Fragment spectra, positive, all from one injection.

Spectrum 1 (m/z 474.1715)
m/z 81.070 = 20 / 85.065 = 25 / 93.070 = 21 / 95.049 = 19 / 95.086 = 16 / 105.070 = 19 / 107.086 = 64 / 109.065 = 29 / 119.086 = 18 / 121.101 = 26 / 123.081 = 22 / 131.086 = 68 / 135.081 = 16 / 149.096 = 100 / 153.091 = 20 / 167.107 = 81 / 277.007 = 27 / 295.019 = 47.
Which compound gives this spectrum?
Ranked ion formulas (unconfirmed): C19H28N3O11+ 0.43. Low-mass fragments fit 167.107 C10H15O2+, 153.091 C9H13O2+, 149.096 C10H13O+, 135.081 C9H11O+, 131.086 C10H11+, 123.081 C8H11O+, 121.101 C9H13+, 119.086 C9H11+, 109.065 C7H9O+, 107.086 C8H11+, 105.070 C8H9+, 95.086 C7H11+, 95.049 C6H7O+, 93.070 C7H9+, 85.065 C5H9O+, 81.070 C6H9+. Elutes at 9.1 min.

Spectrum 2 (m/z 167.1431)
m/z 79.054 = 21 C6H7+ / 81.070 = 27 C6H9+ / 84.960 = 100 / 85.065 = 20 C5H9O+ / 93.070 = 26 C7H9+ / 95.086 = 15 C7H11+ / 102.970 = 28 / 107.086 = 98 C8H11+ / 109.065 = 59 C7H9O+ / 120.981 = 24 / 121.101 = 36 C9H13+ / 123.080 = 13 C8H11O+ / 125.071 = 20 / 125.096 = 18 C8H13O+ / 131.085 = 15 / 149.096 = 39 / 149.133 = 21 C11H17+ / 167.143 = 21 precursor.
What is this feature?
The ion is C11H19O+. Possibly formed in the source. (p = 1.00). Elutes at 6.7 min.

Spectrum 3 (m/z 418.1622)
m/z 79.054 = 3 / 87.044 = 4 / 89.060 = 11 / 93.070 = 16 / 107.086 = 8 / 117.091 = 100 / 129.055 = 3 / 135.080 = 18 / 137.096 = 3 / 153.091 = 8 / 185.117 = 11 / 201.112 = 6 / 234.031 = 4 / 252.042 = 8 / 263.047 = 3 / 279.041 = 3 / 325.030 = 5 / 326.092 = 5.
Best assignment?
Ranked ion formulas (unconfirmed): C23H25NNaO5+ 0.11. Low-mass fragments fit 153.091 C9H13O2+, 135.080 C9H11O+, 117.091 C6H13O2+, 107.086 C8H11+, 93.070 C7H9+, 89.060 C4H9O2+. Elutes at 9.0 min.

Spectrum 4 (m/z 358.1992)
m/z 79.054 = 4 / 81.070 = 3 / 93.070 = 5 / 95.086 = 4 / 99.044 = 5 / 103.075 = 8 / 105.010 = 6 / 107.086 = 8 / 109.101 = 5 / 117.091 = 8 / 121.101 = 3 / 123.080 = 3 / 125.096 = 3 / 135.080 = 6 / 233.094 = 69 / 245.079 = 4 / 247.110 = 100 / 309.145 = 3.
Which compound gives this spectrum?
Low-mass fragments fit 135.080 C9H11O+, 117.091 C6H13O2+, 109.101 C8H13+, 107.086 C8H11+, 103.075 C5H11O2+, 99.044 C5H7O2+. Elutes at 8.0 min.

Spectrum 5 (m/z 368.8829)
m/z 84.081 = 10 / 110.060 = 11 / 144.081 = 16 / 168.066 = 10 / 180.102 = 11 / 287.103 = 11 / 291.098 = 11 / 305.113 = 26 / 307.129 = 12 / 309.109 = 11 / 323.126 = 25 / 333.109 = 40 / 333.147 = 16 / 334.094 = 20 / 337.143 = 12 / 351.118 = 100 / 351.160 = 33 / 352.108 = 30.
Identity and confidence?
Low-mass fragments fit 168.066 C8H10NO3+, 144.081 C10H10N+, 110.060 C6H8NO+, 84.081 C5H10N+. Elutes at 0.6 min.

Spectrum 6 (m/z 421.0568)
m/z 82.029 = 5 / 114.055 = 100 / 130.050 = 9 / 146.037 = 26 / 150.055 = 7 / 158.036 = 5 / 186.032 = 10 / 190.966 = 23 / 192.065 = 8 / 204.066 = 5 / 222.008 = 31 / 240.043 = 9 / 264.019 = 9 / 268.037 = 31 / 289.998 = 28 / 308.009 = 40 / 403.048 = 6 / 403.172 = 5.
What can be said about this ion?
Ranked ion formulas (unconfirmed): C16H19Cl2N2O7+ 0.23. Low-mass fragments fit 130.050 C5H8NO3+, 114.055 C5H8NO2+, 82.029 C4H4NO+. Elutes at 6.7 min.

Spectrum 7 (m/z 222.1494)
m/z 87.044 = 1 C4H7O2+ / 91.054 = 6 C7H7+ / 98.060 = 1 C5H8NO+ / 107.086 = 7 C8H11+ / 116.071 = 10 C5H10NO2+ / 120.081 = 1 C8H10N+ / 130.086 = 1 C6H12NO2+ / 162.091 = 1 C10H12NO+ / 162.127 = 1 C11H16N+ / 164.144 = 1 C11H18N+ / 176.070 = 1 / 176.106 = 2 C11H14NO+ / 178.086 = 1 C10H12NO2+ / 178.122 = 2 C11H16NO+ / 204.102 = 4 / 204.119 = 1 / 204.139 = 3 C13H18NO+ / 222.149 = 100 precursor.
What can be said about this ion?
Best ion formula, uncertain: C13H20NO2+. (p = 0.88). Elutes at 0.7 min.

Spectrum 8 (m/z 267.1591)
m/z 95.049 = 25 C6H7O+ / 99.044 = 42 C5H7O2+ / 107.086 = 21 C8H11+ / 109.065 = 28 C7H9O+ / 121.101 = 19 C9H13+ / 123.080 = 20 C8H11O+ / 145.101 = 19 C11H13+ / 149.096 = 26 C10H13O+ / 167.107 = 21 C10H15O2+ / 173.096 = 18 C12H13O+ / 189.127 = 28 C13H17O+ / 191.107 = 37 C12H15O2+ / 209.117 = 48 C12H17O3+ / 221.131 = 42 / 231.137 = 40 C15H19O2+ / 249.088 = 29 / 249.124 = 100 / 249.149 = 56 C15H21O3+.
What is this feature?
The ion is C15H23O4+. (p = 0.99). Elutes at 1.4 min.

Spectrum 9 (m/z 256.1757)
m/z 87.044 = 8 C4H7O2+ / 89.060 = 100 C4H9O2+ / 99.044 = 4 / 110.060 = 4 / 133.086 = 68 C6H13O3+ / 151.097 = 7 C6H15O4+ / 161.096 = 5 / 175.097 = 9 C8H15O4+ / 175.112 = 4 / 177.113 = 10 C8H17O4+ / 195.122 = 4 C8H19O5+ / 203.107 = 7 / 211.108 = 4 / 221.118 = 10 / 238.108 = 4 / 238.142 = 8 / 239.128 = 9 / 239.149 = 79 C10H23O6+.
Identity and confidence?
Likely pentaethylene glycol, OCCOCCOCCOCCOCCO (C10H22O6, [M+NH4]+). (p = 0.88). Elutes at 1.5 min.
Possible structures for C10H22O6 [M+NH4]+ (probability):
pentaethylene glycol, OCCOCCOCCOCCOCCO 0.88
something else 0.12

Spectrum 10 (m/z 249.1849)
m/z 107.086 = 13 C8H11+ / 119.086 = 14 C9H11+ / 121.101 = 12 C9H13+ / 133.101 = 25 C10H13+ / 147.117 = 18 C11H15+ / 149.096 = 15 C10H13O+ / 157.101 = 21 / 161.133 = 24 C12H17+ / 171.117 = 26 C13H15+ / 173.133 = 14 C13H17+ / 175.112 = 24 C12H15O+ / 189.128 = 17 C13H17O+ / 189.164 = 12 C14H21+ / 193.122 = 12 C12H17O2+ / 213.164 = 100 C16H21+ / 231.102 = 10 / 231.174 = 43 C16H23O+ / 249.185 = 92 precursor.
Best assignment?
The ion is C16H25O2+. This scan alone may not settle the call. (p = 0.98). Elutes at 7.5 min.

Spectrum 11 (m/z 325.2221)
m/z 75.044 = 45 C3H7O2+ / 81.070 = 29 C6H9+ / 87.044 = 17 C4H7O2+ / 89.060 = 60 C4H9O2+ / 97.065 = 19 C6H9O+ / 99.080 = 54 C6H11O+ / 103.039 = 16 C4H7O3+ / 113.060 = 19 C6H9O2+ / 115.075 = 43 C6H11O2+ / 133.086 = 100 C6H13O3+ / 143.107 = 21 C8H15O2+ / 157.086 = 12 C8H13O3+ / 173.117 = 21 C9H17O3+ / 191.128 = 20 C9H19O4+ / 261.112 = 12 / 307.119 = 11 / 308.151 = 11 / 325.221 = 14 precursor.
Best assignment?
Likely formula C15H32O7 ([M+H]+, ion C15H33O7+). (p = 0.90). Elutes at 4.4 min.
Possible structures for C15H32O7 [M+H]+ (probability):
CC(O)COCC(COCC(C)OCC(C)O)OCC(C)O 0.10
something else 0.90

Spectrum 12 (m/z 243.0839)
m/z 81.070 = 5 C6H9+ / 95.086 = 5 C7H11+ / 97.101 = 3 / 109.101 = 4 / 119.086 = 3 / 123.117 = 3 / 133.101 = 4 / 147.117 = 3 / 183.117 = 5 C14H15+ / 189.164 = 7 / 197.133 = 3 / 201.128 = 4 / 207.174 = 3 / 211.058 = 6 C14H11S+ / 225.128 = 4 / 226.081 = 100 C15H14S+• / 228.060 = 3 / 243.084 = 68 precursor.
What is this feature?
Likely formula C15H14OS ([M+H]+, ion C15H15OS+). (p = 0.86). Elutes at 9.0 min.
Possible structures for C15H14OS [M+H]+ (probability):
9,9-dimethylthioxanthene 10-oxide, CC1(C)c2ccccc2S(=O)c2ccccc21 0.10
2,7-dimethyl-9H-thioxanthene 10-oxide, Cc1ccc2c(c1)Cc1cc(C)ccc1S2=O 0.07
2-ethyl-8-methyldibenzothiophene 5-oxide, CCc1ccc2c(c1)-c1cc(C)ccc1S2=O 0.04
1,2-dimethyl-9H-thioxanthene 10-oxide, Cc1ccc2c(c1C)Cc1ccccc1S2=O 0.04
something else 0.75

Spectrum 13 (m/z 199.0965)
m/z 83.049 = 16 C5H7O+ / 93.070 = 52 C7H9+ / 95.049 = 97 C6H7O+ / 97.065 = 35 C6H9O+ / 99.044 = 31 C5H7O2+ / 100.076 = 46 / 107.086 = 37 C8H11+ / 109.065 = 26 C7H9O+ / 111.081 = 46 C7H11O+ / 121.065 = 37 C8H9O+ / 123.081 = 17 C8H11O+ / 135.081 = 84 C9H11O+ / 139.076 = 86 C8H11O2+ / 141.055 = 26 C7H9O3+ / 153.091 = 50 C9H13O2+ / 154.086 = 20 / 163.075 = 60 C10H11O2+ / 181.086 = 100 C10H13O3+.
Annotation?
Likely formula C10H14O4 ([M+H]+, ion C10H15O4+). (p = 0.85). Elutes at 1.7 min.

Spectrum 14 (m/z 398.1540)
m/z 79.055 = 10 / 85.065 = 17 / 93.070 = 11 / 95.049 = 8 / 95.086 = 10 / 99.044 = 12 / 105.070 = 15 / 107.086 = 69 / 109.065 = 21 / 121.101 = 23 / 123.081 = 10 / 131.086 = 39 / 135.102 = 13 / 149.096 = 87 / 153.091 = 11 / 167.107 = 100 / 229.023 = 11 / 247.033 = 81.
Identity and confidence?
Low-mass fragments fit 167.107 C10H15O2+, 153.091 C9H13O2+, 149.096 C10H13O+, 135.102 C6H15O3+, 131.086 C10H11+, 123.081 C8H11O+, 121.101 C9H13+, 109.065 C7H9O+, 107.086 C8H11+, 105.070 C8H9+, 99.044 C5H7O2+, 95.086 C7H11+, 95.049 C6H7O+, 93.070 C7H9+, 85.065 C5H9O+, 79.055 C6H7+. Elutes at 8.5 min.

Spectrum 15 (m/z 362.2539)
m/z 81.070 = 75 C6H9+ / 91.054 = 55 C7H7+ / 93.070 = 57 C7H9+ / 95.085 = 62 C7H11+ / 97.065 = 65 C6H9O+ / 99.044 = 72 C5H7O2+ / 107.086 = 70 C8H11+ / 109.065 = 57 C7H9O+ / 109.101 = 57 C8H13+ / 111.081 = 55 C7H11O+ / 153.091 = 83 C9H13O2+ / 155.071 = 60 C8H11O3+ / 165.092 = 56 C10H13O2+ / 183.102 = 84 C10H15O3+ / 210.962 = 100 / 263.201 = 80 C17H27O2+ / 291.195 = 57 C18H27O3+ / 345.175 = 72.
Best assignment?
Best ion formula, uncertain: C18H36NO6+. (p = 0.56). Elutes at 8.6 min.

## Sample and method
Source given for the study: environmental samples
Instrument: Q Exactive
Study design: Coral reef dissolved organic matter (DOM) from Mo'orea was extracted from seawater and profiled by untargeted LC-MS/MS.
Material: seawater DOM (PPL extract)
Method: Q Exactive LC-MS/MS, PPL extract
Setting: coral reef, Mo'orea
Title: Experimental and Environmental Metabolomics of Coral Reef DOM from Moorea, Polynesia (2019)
